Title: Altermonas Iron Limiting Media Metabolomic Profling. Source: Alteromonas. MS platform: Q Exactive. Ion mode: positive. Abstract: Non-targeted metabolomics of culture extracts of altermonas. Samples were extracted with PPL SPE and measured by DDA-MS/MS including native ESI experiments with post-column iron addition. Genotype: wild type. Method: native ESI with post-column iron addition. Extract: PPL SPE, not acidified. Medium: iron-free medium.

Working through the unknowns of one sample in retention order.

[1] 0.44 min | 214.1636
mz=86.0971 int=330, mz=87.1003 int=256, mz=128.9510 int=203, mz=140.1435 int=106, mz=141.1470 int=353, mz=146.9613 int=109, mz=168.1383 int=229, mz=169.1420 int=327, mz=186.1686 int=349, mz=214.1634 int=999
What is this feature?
Mass differences fit CO to 186.1686, CH3NO to 169.1420. Small ions: 140.1435 C9H18N+, 86.0971 C5H12N+. Commonly read as 86.0971 (leucine or isoleucine immonium), though other structures fit. Formula: undetermined. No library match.

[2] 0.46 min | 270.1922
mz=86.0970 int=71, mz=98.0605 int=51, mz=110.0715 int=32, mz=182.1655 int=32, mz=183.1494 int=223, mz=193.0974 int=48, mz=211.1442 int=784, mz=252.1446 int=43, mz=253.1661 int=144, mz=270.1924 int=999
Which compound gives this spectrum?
Mass differences fit NH3 to 253.1661. Tentatively cyclo(L-Leu-Arg), CC(C)CC1NC(=O)C(CCCNC(=N)N)NC1=O or a related isomer (C12H23N5O2, [M+H]+). Class: Carboxylic acids and derivatives. Confidence 0.50.
Chance of each structure for C12H23N5O2 [M+H]+: cyclo(L-Leu-Arg), CC(C)CC1NC(=O)C(CCCNC(=N)N)NC1=O (0.36); CCC(C)C1NC(=O)C(CCCNC(=N)N)NC1=O (in silico) (0.08); none of these (0.56)

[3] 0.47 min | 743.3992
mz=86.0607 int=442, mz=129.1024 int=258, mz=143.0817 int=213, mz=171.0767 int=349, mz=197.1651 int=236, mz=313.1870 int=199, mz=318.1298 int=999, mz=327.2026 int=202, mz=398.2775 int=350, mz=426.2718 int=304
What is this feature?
Small ions: 171.0767 C7H11N2O3+, 143.0817 C6H11N2O2+, 129.1024 C6H13N2O+, 86.0607 C4H8NO+. Formula: undetermined. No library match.

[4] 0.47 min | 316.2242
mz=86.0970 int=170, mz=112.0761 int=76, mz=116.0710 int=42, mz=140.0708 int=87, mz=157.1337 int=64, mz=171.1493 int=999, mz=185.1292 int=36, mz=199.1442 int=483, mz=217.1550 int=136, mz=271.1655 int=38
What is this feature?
Tentatively CC(C)C(N)C(=O)NC(C(=O)NC(C(=O)O)C(C)C)C(C)C or a related isomer (C15H29N3O4, [M+H]+). Confidence 0.51.
Chance of each structure for C15H29N3O4 [M+H]+: CC(C)C(N)C(=O)NC(C(=O)NC(C(=O)O)C(C)C)C(C)C (0.40); none of these (0.60)

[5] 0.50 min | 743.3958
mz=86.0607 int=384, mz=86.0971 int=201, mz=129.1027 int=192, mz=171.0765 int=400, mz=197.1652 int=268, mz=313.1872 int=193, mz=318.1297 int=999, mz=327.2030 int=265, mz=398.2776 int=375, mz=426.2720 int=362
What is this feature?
Tentative composition C32H55N8O12+. Confidence 0.68.

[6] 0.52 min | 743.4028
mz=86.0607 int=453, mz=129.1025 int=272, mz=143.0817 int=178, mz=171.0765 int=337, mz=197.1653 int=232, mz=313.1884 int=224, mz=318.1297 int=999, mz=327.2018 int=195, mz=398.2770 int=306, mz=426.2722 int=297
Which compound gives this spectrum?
Small ions: 171.0765 C7H11N2O3+, 143.0817 C6H11N2O2+, 129.1025 C6H13N2O+, 86.0607 C4H8NO+. Formula: undetermined. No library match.

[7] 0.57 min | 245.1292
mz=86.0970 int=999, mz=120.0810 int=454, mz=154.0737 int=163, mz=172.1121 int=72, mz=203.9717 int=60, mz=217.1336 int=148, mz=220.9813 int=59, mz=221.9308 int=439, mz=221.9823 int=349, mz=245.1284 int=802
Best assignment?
Mass differences fit CO to 217.1336. [M+H]+ of C14H16N2O2; probably cyclo(L-Phe-D-Pro), O=C1NC(Cc2ccccc2)C(=O)N2CCCC12 or a near isomer. Class: Carboxylic acids and derivatives. Confidence 0.72.
Chance of each structure for C14H16N2O2 [M+H]+: cyclo(L-Phe-D-Pro), O=C1NC(Cc2ccccc2)C(=O)N2CCCC12 (0.72); none of these (0.28)

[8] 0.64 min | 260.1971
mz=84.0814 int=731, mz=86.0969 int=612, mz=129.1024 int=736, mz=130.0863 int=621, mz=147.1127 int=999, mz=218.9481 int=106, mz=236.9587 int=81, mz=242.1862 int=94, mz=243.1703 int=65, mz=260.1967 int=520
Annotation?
Ion C12H26N3O3+, likely [M+H]+ of C12H25N3O3; structure open. Class: Carboxylic acids and derivatives. Confidence 1.00.
Chance of each structure for C12H25N3O3 [M+H]+: isoleucyl-lysine, CCC(C)C(N)C(=O)NC(CCCCN)C(=O)O (0.20); leucyllysine, CC(C)CC(N)C(=O)NC(CCCCN)C(=O)O (0.12); none of these (0.68)

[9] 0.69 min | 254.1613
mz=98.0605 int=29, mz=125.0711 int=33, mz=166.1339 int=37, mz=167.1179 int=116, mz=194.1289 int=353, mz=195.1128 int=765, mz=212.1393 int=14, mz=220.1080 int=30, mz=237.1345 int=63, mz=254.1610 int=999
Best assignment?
Tentatively Verpacamide A, NC(N)=NCCCC1NC(=O)C2CCCN2C1=O or a related isomer (C11H19N5O2, [M+H]+). Class: Carboxylic acids and derivatives. Confidence 0.60.
Chance of each structure for C11H19N5O2 [M+H]+: Verpacamide A, NC(N)=NCCCC1NC(=O)C2CCCN2C1=O (0.60); none of these (0.40)

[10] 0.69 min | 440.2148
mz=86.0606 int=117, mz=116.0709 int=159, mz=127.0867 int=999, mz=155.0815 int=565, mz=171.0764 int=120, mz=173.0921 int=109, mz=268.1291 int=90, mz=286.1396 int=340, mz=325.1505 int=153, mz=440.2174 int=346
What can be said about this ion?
[M+H]+ of C19H29N5O7; probably NCC(=O)N1CCCC1C(=O)N1CC(O)CC1C(=O)NCC(=O)N1CCCC1C(=O)O or a near isomer. Confidence 0.72.
Chance of each structure for C19H29N5O7 [M+H]+: NCC(=O)N1CCCC1C(=O)N1CC(O)CC1C(=O)NCC(=O)N1CCCC1C(=O)O (0.72); none of these (0.28)

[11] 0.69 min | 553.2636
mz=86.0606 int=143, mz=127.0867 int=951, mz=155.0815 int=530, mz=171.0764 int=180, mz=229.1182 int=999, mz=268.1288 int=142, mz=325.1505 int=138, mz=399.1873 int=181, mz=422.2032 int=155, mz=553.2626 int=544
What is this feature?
Tentatively NCC(=O)N1CCCC1C(=O)N1CC(O)CC1C(=O)NCC(=O)N1CCCC1C(=O)N1CC(O)CC1C(=O)O or a related isomer (C24H36N6O9, [M+H]+). Class: Carboxylic acids and derivatives. Confidence 0.55.
Chance of each structure for C24H36N6O9 [M+H]+: NCC(=O)N1CCCC1C(=O)N1CC(O)CC1C(=O)NCC(=O)N1CCCC1C(=O)N1CC(O)CC1C(=O)O (0.55); none of these (0.45)

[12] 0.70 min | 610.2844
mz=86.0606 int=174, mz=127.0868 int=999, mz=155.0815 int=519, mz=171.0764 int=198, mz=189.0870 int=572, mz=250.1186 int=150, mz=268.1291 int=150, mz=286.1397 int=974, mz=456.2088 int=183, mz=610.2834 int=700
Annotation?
Tentatively NCC(=O)N1CCCC1C(=O)N1CC(O)CC1C(=O)NCC(=O)N1CCCC1C(=O)N1CC(O)CC1C(=O)NCC(=O)O or a related isomer (C26H39N7O10, [M+H]+). Confidence 0.62.
Chance of each structure for C26H39N7O10 [M+H]+: NCC(=O)N1CCCC1C(=O)N1CC(O)CC1C(=O)NCC(=O)N1CCCC1C(=O)N1CC(O)CC1C(=O)NCC(=O)O (0.62); none of these (0.38)

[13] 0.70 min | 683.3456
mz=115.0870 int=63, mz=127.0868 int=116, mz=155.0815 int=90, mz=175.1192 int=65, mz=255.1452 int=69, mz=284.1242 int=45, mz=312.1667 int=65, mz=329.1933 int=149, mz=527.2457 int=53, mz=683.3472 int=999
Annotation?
Small ions: 155.0815 C7H11N2O2+, 127.0868 C6H11N2O+, 115.0870 C5H11N2O+. Tentative formulas, best first: C27H51N6O14+, score 0.20. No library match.

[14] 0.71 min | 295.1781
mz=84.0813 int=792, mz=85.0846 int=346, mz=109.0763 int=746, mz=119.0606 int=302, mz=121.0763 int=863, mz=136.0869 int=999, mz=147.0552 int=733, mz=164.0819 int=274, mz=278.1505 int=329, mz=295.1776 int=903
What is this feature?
Mass differences fit NH3 to 278.1505. Tentative composition C14H23N4O3+. A better scan would help confirm this. Confidence 0.64.

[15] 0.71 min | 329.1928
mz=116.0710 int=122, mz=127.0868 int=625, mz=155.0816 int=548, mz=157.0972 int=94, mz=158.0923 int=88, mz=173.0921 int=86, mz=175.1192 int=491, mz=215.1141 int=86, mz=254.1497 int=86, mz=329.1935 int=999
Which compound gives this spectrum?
[M+H]+ of C13H24N6O4; probably H-Gly-Pro-Arg-OH, NCC(=O)N1CCCC1C(=O)NC(CCCN=C(N)N)C(=O)O or a near isomer. Class: Polypeptides. Confidence 0.71.
Chance of each structure for C13H24N6O4 [M+H]+: H-Gly-Pro-Arg-OH, NCC(=O)N1CCCC1C(=O)NC(CCCN=C(N)N)C(=O)O (0.71); none of these (0.29)

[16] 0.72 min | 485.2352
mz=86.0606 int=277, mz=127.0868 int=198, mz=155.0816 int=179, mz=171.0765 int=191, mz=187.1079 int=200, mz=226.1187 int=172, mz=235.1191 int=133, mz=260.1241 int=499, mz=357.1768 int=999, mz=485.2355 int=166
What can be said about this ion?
Ion C20H33N6O8+, likely [M+H]+ of C20H32N6O8; structure open. Class: Polypeptides. Confidence 0.81.

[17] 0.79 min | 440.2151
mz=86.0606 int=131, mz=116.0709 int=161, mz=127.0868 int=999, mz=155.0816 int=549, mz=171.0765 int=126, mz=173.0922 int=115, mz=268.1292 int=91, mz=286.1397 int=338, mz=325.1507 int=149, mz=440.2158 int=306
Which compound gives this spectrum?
[M+H]+ of C19H29N5O7; probably NCC(=O)N1CCCC1C(=O)N1CC(O)CC1C(=O)NCC(=O)N1CCCC1C(=O)O or a near isomer. Confidence 0.72.
Chance of each structure for C19H29N5O7 [M+H]+: NCC(=O)N1CCCC1C(=O)N1CC(O)CC1C(=O)NCC(=O)N1CCCC1C(=O)O (0.72); none of these (0.28)

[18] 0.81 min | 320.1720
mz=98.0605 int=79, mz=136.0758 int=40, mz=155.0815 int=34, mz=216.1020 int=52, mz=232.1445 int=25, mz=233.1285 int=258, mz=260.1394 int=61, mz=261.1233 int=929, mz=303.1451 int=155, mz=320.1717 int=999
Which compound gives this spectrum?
Mass differences fit NH3 to 303.1451. [M+H]+ of C15H21N5O3; probably N=C(N)NCCCC1NC(=O)C(Cc2ccc(O)cc2)NC1=O or a near isomer. Confidence 0.72.
Chance of each structure for C15H21N5O3 [M+H]+: N=C(N)NCCCC1NC(=O)C(Cc2ccc(O)cc2)NC1=O (0.72); none of these (0.28)

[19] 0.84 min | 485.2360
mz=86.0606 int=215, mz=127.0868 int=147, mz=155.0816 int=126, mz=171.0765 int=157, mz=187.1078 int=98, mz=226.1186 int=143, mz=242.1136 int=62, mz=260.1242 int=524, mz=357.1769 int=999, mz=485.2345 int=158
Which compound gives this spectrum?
Ion C20H33N6O8+, likely [M+H]+ of C20H32N6O8; structure open. Confidence 0.73.

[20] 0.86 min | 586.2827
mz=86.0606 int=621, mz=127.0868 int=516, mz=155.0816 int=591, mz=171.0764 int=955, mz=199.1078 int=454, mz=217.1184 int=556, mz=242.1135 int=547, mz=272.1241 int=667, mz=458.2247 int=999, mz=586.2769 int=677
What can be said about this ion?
Small ions: 171.0764 C7H11N2O3+, 155.0816 C7H11N2O2+, 127.0868 C6H11N2O+, 86.0606 C4H8NO+. Tentative formulas, best first: C23H44N3O14+, score 0.10. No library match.

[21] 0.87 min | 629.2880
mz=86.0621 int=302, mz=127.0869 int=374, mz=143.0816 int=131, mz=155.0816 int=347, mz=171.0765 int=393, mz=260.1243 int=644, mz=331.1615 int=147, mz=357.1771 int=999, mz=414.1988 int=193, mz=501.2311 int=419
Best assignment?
Small ions: 171.0765 C7H11N2O3+, 155.0816 C7H11N2O2+, 143.0816 C6H11N2O2+, 127.0869 C6H11N2O+. Tentative formulas, best first: C24H45N4O15+, score 0.50. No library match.

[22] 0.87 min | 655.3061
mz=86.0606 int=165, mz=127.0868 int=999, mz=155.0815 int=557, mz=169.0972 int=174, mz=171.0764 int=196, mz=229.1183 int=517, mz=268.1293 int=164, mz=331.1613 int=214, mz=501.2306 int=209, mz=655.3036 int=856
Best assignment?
Ion C27H43N8O11+, likely [M+H]+ of C27H42N8O11; structure open. Confidence 0.81.

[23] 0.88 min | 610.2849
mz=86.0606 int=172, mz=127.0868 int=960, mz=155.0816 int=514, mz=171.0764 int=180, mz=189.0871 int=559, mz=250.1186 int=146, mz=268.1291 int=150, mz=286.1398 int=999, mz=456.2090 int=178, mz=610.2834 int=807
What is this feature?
Tentatively NCC(=O)N1CCCC1C(=O)N1CC(O)CC1C(=O)NCC(=O)N1CCCC1C(=O)N1CC(O)CC1C(=O)NCC(=O)O or a related isomer (C26H39N7O10, [M+H]+). Confidence 0.62.
Chance of each structure for C26H39N7O10 [M+H]+: NCC(=O)N1CCCC1C(=O)N1CC(O)CC1C(=O)NCC(=O)N1CCCC1C(=O)N1CC(O)CC1C(=O)NCC(=O)O (0.62); none of these (0.38)

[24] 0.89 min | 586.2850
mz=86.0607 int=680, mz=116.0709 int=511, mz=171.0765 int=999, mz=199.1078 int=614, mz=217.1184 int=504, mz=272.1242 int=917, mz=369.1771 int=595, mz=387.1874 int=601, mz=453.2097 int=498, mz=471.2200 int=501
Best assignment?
Ion C24H40N7O10+, likely [M+H]+ of C24H39N7O10; structure open. Confidence 0.78.

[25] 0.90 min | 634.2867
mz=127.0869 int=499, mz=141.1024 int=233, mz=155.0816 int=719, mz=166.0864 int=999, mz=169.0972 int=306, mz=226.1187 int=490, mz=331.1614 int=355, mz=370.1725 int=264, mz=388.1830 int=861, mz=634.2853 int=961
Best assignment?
Small ions: 169.0972 C8H13N2O2+, 155.0816 C7H11N2O2+, 141.1024 C7H13N2O+, 127.0869 C6H11N2O+. Tentative formulas, best first: C33H40N5O8+, score 0.16. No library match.

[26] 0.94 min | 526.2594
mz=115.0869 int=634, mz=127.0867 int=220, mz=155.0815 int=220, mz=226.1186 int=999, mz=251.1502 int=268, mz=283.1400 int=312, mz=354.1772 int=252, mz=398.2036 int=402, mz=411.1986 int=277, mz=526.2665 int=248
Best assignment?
Small ions: 155.0815 C7H11N2O2+, 127.0867 C6H11N2O+, 115.0869 C5H11N2O+. Formula: undetermined. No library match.

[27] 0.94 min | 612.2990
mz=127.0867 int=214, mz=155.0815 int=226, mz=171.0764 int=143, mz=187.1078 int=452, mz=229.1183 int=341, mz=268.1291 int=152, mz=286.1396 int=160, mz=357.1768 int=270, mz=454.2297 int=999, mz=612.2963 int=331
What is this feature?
Tentative composition C26H42N7O10+. Confidence 0.68.

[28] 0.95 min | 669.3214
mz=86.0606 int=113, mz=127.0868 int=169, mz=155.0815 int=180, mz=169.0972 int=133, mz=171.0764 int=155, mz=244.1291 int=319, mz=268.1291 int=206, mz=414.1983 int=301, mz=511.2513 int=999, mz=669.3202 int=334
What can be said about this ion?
Small ions: 171.0764 C7H11N2O3+, 169.0972 C8H13N2O2+, 155.0815 C7H11N2O2+, 127.0868 C6H11N2O+, 86.0606 C4H8NO+. Tentative formulas, best first: C28H45N8O11+, score 0.08. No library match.

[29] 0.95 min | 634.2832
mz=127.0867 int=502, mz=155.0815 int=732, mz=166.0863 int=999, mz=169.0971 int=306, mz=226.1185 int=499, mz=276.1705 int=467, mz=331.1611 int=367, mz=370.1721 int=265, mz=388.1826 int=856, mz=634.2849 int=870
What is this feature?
Small ions: 169.0971 C8H13N2O2+, 155.0815 C7H11N2O2+, 127.0867 C6H11N2O+. Tentative formulas, best first: C28H40N7O10+, score 0.15. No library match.

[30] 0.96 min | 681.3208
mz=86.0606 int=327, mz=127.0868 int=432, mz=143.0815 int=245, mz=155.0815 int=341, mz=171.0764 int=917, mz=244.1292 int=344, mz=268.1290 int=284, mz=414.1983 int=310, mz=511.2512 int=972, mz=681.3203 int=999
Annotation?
Ion C29H45N8O11+, likely [M+H]+ of C29H44N8O11; structure open. Confidence 0.86.
